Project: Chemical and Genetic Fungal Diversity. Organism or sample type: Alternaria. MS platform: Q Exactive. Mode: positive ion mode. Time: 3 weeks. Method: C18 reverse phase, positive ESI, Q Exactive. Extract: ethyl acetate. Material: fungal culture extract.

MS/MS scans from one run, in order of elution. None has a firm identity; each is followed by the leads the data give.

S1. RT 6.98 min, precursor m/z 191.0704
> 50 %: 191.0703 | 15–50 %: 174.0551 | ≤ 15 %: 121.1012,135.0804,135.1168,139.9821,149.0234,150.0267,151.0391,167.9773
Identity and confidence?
Ion formula C11H11O3+; adduct and structure open. May be an in-source fragment.

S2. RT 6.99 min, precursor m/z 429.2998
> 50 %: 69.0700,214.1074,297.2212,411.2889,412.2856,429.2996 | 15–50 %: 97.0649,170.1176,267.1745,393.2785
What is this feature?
C27H41O4+; most likely C27H40O4 as [M+H]+. No structure assigned. (p = 0.93).
Candidates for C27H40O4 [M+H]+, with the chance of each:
  CC1CCC2(OC1)OC1CC3(O)C4CCC5=CC(=O)CCC5(C)C4CCC3(C)C1C2C 0.09
  CC1CCC2(OC1)OC1CC3C4CC(O)C5=CC(=O)CCC5(C)C4CCC3(C)C1C2C 0.04
  something else 0.87
Peak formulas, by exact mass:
  69.0700: C5H9+
  97.0649: C6H9O+
  267.1745: C19H23O+
  297.2212: C21H29O+
  393.2785: C27H37O2+
  411.2889: C27H39O3+
  429.2996: precursor

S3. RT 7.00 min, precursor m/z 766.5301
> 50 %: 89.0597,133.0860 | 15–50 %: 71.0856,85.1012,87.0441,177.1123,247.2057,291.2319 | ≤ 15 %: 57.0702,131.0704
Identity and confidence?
[M+NH4]+ of C39H72O13; a weak lead is CCCCCCCCCc1ccc(OCCOCCOCCOCCOCCOCCOCCOCCOCCOCCOCCOCCO)cc1 or something close to it. (p = 0.52).
Candidates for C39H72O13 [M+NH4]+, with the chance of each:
  CCCCCCCCCc1ccc(OCCOCCOCCOCCOCCOCCOCCOCCOCCOCCOCCOCCO)cc1 0.33
  CCCCCCC(C)(C)c1ccc(OCCOCCOCCOCCOCCOCCOCCOCCOCCOCCOCCOCCO)cc1 0.04
  something else 0.63
Peak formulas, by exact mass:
  57.0702: C4H9+
  71.0856: C5H11+
  85.1012: C6H13+
  87.0441: C4H7O2+
  89.0597: C4H9O2+
  131.0704: C6H11O3+
  133.0860: C6H13O3+
  177.1123: C8H17O4+
  247.2057: C17H27O+
  291.2319: C19H31O2+
